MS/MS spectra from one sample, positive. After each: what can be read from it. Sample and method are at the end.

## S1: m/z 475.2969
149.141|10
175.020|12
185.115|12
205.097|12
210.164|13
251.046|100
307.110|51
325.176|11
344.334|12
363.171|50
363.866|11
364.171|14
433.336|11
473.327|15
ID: Tentative composition C28H44O4P+. Class: Organic phosphoric acids and derivatives. Observed at 490 s.
Chance of each structure for C28H43O4P [M+H]+: CC(C)(C)CC(C)(C)c1ccc(OP(=O)(O)Oc2ccc(C(C)(C)CC(C)(C)C)cc2)cc1 29%; bis(4-octylphenyl) hydrogen phosphate, CCCCCCCCc1ccc(OP(=O)(O)Oc2ccc(CCCCCCCC)cc2)cc1 7%; bis(4-tert-butylphenyl) 2-ethylhexyl phosphate, CCCCC(CC)COP(=O)(Oc1ccc(C(C)(C)C)cc1)Oc1ccc(C(C)(C)C)cc1 6%; bis(2,4-ditert-butylphenyl) hydrogen phosphate, CC(C)(C)c1ccc(OP(=O)(O)Oc2ccc(C(C)(C)C)cc2C(C)(C)C)c(C(C)(C)C)c1 6%; 2-hexyldecyl diphenyl phosphate, CCCCCCCCC(CCCCCC)COP(=O)(Oc1ccccc1)Oc1ccccc1 5%; none of these 47%
Peak assignments: m/z 205.097 C9H18O3P+; m/z 251.046 C12H12O4P+; m/z 307.110 C16H20O4P+; m/z 363.171 C20H28O4P+

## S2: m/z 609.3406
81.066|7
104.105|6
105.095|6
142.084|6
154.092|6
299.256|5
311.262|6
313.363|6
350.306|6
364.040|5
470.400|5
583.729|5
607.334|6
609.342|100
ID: Tentative composition C34H50NaO8+. Another ion of the same compound would help confirm this. Observed at 470 s.

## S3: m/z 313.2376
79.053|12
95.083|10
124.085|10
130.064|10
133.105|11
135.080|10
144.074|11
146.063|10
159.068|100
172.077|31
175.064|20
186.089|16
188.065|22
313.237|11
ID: Tentative composition C18H33O4+. The call may need more than this one scan. Some main peaks are unassigned, so the spectrum may be mixed. Observed at 431 s.

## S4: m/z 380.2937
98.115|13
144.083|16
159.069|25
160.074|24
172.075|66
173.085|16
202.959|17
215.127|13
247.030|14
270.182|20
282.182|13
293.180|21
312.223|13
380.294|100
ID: Tentative composition C26H38NO+. A better scan would help confirm this. Observed at 503 s.

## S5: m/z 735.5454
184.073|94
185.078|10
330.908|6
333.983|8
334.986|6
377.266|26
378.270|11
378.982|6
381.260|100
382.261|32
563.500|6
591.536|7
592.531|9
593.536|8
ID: Tentative composition C42H76N2O6P+. Observed at 483 s.
Peak assignments: m/z 184.073 C5H15NO4P+; m/z 381.260 C29H33+

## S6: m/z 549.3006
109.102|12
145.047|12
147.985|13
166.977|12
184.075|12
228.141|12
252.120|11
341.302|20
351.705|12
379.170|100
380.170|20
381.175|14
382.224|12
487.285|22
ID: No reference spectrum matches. Formula: undetermined. Small ions: 109.102 C8H13+. Observed at 447 s.

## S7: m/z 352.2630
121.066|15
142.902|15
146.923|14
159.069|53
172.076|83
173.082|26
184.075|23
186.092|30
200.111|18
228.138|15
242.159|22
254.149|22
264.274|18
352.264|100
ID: Likely formula C24H33NO ([M+H]+, ion C24H34NO+). Class: Quinolines and derivatives. Observed at 453 s.
Chance of each structure for C24H33NO [M+H]+: 2-pentadeca-6,9-dienyl-1H-quinolin-4-one, CCCCCC=CCC=CCCCCCc1cc(=O)c2ccccc2[nH]1 45%; 1-methyl-2-[(5Z,8Z)-tetradeca-5,8-dienyl]quinolin-4-one, CCCCCC=CCC=CCCCCc1cc(=O)c2ccccc2n1C 4%; none of these 51%
Peak assignments: m/z 121.066 C8H9O+; m/z 172.076 C11H10NO+; m/z 184.075 C12H10NO+; m/z 186.092 C12H12NO+; m/z 228.138 C15H18NO+; m/z 352.264 C24H34NO+ (precursor)

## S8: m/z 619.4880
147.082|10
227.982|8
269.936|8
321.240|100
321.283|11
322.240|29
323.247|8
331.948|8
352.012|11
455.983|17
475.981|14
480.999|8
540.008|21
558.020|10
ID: Tentative composition C36H68NaO6+. A better scan would help confirm this. Observed at 469 s.

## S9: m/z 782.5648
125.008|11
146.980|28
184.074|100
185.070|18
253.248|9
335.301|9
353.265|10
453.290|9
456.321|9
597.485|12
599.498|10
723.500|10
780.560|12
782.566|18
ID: Tentative composition C42H82NNaO8P+. Class: Glycerophospholipids. Observed at 503 s.
Peak assignments: m/z 353.265 C19H38NaO4+; m/z 723.500 C39H73NaO8P+ (C3H9N lost)

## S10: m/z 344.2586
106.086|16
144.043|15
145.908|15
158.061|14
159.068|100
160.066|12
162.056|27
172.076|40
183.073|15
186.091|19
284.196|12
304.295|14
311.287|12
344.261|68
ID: Likely formula C22H33NO2 ([M+H]+, ion C22H34NO2+). Class: Quinolines and derivatives. Observed at 472 s.
Peak assignments: m/z 106.086 C4H12NO2+; m/z 144.043 C9H6NO+; m/z 158.061 C10H8NO+; m/z 162.056 C9H8NO2+; m/z 172.076 C11H10NO+; m/z 186.091 C12H12NO+; m/z 344.261 C22H34NO2+ (precursor)

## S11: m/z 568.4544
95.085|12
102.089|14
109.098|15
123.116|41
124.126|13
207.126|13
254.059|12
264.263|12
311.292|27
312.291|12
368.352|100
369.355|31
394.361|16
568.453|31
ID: Tentative composition C33H62NO6+. A better scan would help confirm this. Observed at 511 s.

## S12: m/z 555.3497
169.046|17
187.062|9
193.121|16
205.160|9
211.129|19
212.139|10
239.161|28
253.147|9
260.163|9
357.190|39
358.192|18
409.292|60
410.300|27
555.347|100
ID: Tentative composition C28H52NaO9+. Observed at 487 s.
Chance of each structure for C28H52O9 [M+Na]+: CCCCCCCCCC(CC(=O)O)OC(=O)CC(CCCCCCC)OC1OC(C)C(O)C(O)C1O 7%; CCCCCCCCCC(CC(=O)OC(CCCCCCC)CC(=O)O)OC1OC(C)C(O)C(O)C1O 3%; none of these 90%
Peak assignments: m/z 205.160 C14H21O+; m/z 211.129 C10H20NaO3+; m/z 239.161 C12H24NaO3+; m/z 409.292 C22H42NaO5+; m/z 555.347 C28H52NaO9+ (precursor)

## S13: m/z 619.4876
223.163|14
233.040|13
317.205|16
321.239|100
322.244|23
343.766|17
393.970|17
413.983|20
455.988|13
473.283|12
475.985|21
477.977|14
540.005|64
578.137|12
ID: Tentative composition C36H68NaO6+. A better scan would help confirm this. Some main peaks are unassigned, so the spectrum may be mixed. Observed at 431 s.

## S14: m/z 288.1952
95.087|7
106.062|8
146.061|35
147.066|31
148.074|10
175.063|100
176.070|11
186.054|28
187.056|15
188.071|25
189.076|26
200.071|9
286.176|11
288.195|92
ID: Ion formula C18H26NO2+; adduct and structure open. A better scan would help confirm this. Observed at 426 s.
Peak assignments: m/z 95.087 C7H11+; m/z 146.061 C9H8NO+; m/z 176.070 C10H10NO2+; m/z 188.071 C11H10NO2+; m/z 288.195 C18H26NO2+ (precursor)

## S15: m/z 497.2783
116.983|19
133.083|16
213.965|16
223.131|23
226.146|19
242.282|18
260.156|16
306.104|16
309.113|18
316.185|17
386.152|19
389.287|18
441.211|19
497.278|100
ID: Tentative composition C28H43NaO4P+. Another ion of the same compound would help confirm this. Observed at 491 s.

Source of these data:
Species named by the depositors: Homo sapiens
MS platform: maXis
Study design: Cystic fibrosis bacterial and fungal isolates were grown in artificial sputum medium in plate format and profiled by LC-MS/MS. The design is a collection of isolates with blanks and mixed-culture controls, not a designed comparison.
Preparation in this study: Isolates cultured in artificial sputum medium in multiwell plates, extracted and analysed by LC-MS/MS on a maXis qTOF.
Material: culture
Medium: artificial sputum medium
Data set: CF Strains ASM Media
